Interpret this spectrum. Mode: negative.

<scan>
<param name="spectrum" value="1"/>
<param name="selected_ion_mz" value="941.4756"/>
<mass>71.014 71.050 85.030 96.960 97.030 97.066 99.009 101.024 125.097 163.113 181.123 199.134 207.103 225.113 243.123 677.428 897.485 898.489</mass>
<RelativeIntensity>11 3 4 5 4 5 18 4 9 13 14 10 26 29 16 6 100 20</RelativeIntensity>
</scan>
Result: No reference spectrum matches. No confident formula. Low-mass fragments fit 163.113 C11H15O-, 125.097 C8H13O-, 99.009 C4H3O3-, 71.014 C3H3O2-. Energy setting: 27.5.

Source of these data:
Study organism: Lycium chinense
MS platform: Q Exactive
Data set: Reference metabolome of Lycium chinense, several tissues, redundant spectra removed
